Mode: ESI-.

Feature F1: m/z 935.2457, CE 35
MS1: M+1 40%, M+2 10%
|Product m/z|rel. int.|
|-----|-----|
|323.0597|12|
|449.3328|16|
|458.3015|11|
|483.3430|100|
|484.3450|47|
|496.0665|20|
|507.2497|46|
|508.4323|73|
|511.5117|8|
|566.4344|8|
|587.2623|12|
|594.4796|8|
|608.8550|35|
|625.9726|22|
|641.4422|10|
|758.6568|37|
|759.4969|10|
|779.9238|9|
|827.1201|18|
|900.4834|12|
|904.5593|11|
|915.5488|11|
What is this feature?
Tentative composition C42H47O24-. A better scan would help confirm this. Some main peaks are unassigned, so the spectrum may be mixed. RT 2165 s.

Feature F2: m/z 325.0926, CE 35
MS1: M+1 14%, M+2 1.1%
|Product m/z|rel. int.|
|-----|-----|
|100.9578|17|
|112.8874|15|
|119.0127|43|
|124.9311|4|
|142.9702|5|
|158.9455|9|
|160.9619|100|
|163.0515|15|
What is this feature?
Tentative composition C15H17O8-. Some main peaks are unassigned, so the spectrum may be mixed. RT 2275 s.

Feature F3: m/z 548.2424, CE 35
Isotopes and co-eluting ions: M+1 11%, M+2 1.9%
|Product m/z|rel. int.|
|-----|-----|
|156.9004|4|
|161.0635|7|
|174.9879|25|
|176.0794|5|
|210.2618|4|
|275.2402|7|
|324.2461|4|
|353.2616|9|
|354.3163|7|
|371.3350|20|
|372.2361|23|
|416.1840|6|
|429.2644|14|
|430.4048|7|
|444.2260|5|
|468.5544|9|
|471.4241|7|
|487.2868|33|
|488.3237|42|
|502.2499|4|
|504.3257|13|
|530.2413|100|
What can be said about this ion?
Tentative composition C25H39O13-. The selected precursor is its M+1 isotope peak. RT 2548 s.

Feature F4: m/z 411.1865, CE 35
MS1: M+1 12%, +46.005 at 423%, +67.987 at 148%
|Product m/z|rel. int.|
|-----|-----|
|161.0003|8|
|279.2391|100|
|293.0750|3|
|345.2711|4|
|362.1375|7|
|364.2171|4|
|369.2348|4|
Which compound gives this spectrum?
Tentative composition C17H31O11-. Another ion of the same compound would help confirm this. Some main peaks are unassigned, so the spectrum may be mixed. RT 1947 s.

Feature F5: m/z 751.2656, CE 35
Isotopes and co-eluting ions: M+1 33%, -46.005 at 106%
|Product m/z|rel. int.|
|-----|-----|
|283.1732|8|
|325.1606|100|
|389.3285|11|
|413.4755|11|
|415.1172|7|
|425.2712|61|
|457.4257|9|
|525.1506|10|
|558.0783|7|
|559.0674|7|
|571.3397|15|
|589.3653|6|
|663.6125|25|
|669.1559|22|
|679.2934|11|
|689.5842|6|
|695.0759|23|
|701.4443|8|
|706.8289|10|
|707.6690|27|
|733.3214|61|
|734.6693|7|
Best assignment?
Tentative composition C32H47O20-. Some main peaks are unassigned, so the spectrum may be mixed. RT 2168 s.

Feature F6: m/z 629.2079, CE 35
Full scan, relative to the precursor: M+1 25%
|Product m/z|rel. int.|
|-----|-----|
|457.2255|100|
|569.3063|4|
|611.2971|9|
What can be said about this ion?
Tentative composition C28H37O16-. RT 2473 s.

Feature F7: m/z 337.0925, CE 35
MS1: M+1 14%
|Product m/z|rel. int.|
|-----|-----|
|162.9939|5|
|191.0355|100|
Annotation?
Ion C16H17O8-, likely [M-H]- of C16H18O8; structure open. RT 2533 s.
Peak formulas, by exact mass: m/z 191.0355 C10H7O4-

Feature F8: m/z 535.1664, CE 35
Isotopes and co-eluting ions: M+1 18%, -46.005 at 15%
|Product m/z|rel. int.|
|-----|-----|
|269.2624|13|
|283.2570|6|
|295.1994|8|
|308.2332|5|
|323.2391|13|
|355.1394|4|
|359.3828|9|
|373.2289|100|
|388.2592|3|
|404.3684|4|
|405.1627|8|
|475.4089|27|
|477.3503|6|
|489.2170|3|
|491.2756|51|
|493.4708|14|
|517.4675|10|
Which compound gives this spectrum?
Tentative composition C22H31O15-. Another ion of the same compound would help confirm this. Some main peaks are unassigned, so the spectrum may be mixed. RT 2237 s.

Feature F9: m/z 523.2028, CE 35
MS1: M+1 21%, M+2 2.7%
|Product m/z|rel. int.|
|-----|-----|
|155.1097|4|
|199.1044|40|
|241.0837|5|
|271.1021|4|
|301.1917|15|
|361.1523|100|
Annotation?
Tentative composition C22H35O14-. RT 2496 s.

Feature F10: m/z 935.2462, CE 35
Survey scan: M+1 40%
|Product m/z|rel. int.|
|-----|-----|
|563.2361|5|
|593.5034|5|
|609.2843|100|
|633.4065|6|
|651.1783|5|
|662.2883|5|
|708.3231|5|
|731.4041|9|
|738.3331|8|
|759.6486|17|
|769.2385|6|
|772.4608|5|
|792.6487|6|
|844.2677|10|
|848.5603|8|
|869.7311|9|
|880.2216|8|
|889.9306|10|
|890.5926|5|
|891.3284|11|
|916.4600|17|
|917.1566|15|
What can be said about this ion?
Tentative composition C42H47O24-. RT 2536 s.
Peak formulas, by exact mass: m/z 651.1783 C26H35O19-

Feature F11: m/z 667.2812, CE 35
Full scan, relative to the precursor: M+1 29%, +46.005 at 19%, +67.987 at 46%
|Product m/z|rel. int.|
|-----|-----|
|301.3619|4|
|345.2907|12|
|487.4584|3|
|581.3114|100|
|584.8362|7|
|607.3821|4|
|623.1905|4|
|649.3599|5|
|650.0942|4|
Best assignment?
Tentative formulas, best first: C37H42F3N2O4S- (score 0.22, explains 49%). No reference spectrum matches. RT 2428 s.

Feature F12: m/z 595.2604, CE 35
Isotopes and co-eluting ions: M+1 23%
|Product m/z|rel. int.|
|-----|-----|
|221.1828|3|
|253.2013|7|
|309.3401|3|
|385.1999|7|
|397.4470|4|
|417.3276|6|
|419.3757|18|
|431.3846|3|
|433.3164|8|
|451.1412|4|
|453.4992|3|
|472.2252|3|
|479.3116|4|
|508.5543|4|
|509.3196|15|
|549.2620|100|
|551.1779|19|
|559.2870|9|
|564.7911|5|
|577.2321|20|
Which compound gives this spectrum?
Tentative composition C26H43O15-. RT 1993 s.

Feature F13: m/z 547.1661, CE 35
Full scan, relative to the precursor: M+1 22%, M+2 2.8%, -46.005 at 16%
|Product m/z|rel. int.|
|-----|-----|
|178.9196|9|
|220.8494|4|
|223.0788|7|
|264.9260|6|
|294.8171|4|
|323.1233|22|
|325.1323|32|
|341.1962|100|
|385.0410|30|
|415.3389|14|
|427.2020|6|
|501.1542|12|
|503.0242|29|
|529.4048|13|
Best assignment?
Tentative composition C23H31O15-. RT 2683 s.

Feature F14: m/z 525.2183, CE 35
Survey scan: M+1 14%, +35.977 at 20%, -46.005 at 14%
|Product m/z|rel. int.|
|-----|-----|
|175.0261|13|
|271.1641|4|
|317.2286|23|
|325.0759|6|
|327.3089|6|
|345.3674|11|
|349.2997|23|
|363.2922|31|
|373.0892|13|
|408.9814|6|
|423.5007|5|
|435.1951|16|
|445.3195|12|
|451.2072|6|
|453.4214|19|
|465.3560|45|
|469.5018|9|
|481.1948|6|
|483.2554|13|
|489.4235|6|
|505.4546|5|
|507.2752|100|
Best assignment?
Tentative composition C22H37O14-. Another ion of the same compound would help confirm this. Some main peaks are unassigned, so the spectrum may be mixed. RT 2199 s.

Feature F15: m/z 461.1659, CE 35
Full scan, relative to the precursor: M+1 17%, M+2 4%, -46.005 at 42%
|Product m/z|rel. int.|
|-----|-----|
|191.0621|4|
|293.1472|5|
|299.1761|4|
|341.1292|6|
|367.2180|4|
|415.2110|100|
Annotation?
Ion formula C20H29O12-; adduct and structure open. A better scan would help confirm this. Some main peaks are unassigned, so the spectrum may be mixed. RT 2402 s.

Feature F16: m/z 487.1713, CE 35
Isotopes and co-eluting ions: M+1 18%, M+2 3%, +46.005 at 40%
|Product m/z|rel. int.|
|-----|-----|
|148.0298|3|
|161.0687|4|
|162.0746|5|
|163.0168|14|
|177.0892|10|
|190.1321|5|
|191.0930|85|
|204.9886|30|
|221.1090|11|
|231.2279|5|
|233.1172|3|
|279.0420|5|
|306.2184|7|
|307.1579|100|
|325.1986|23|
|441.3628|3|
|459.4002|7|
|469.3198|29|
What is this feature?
No formula scored well. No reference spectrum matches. RT 2188 s.

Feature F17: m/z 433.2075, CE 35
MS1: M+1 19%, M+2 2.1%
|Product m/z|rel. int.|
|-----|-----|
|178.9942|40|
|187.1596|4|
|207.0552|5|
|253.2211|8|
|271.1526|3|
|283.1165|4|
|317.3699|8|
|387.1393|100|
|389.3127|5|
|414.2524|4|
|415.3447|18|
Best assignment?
Tentative composition C20H33O10-. A better scan would help confirm this. Some main peaks are unassigned, so the spectrum may be mixed. RT 2272 s.

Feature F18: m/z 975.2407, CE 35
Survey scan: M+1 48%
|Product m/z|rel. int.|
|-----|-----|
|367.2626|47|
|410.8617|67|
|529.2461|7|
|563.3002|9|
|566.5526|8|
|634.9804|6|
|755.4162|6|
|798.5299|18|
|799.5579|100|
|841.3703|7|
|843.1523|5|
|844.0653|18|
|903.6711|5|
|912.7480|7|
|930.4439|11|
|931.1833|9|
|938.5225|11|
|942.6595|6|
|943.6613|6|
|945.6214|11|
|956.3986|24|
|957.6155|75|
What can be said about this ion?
Tentative composition C44H47O25-. Some main peaks are unassigned, so the spectrum may be mixed. RT 2719 s.

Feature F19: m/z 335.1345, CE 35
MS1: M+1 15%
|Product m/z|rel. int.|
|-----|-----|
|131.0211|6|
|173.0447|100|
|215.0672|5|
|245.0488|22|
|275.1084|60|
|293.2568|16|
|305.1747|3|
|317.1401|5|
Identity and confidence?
Tentative composition C14H23O9-. RT 2305 s.
Peak formulas, by exact mass: m/z 173.0447 C7H9O5-

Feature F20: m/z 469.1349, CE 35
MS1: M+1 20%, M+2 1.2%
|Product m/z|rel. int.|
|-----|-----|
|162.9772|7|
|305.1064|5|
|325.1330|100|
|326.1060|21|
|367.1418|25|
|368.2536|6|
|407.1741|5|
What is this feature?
Ion formula C21H25O12-; adduct and structure open. A better scan would help confirm this. Some main peaks are unassigned, so the spectrum may be mixed. RT 2700 s.

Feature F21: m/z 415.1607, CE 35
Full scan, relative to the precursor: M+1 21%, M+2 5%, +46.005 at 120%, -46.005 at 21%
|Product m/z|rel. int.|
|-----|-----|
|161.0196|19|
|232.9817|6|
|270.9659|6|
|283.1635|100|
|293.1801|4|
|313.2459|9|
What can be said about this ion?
Tentative composition C19H27O10-. Another ion of the same compound would help confirm this. Some main peaks are unassigned, so the spectrum may be mixed. RT 2409 s.

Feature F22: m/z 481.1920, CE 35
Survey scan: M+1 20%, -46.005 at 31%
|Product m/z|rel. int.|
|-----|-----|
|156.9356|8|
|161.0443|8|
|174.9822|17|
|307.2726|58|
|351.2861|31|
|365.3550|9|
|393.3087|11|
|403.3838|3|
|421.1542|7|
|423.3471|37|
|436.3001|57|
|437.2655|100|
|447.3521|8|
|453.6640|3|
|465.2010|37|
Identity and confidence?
Tentative composition C20H33O13-. Some main peaks are unassigned, so the spectrum may be mixed. RT 2107 s.

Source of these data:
Listed for the study as a whole: Petroselinum crispum, blank sample
Instrument: LTQ-FT (Thermo Fisher Scientific)
This injection: tissue: shoot; treatment: cultivation shelf grown, 15N labeled; organism: Petroselinum crispum; cultivar: Paramount
Data set: LC-MS analysis of parsley
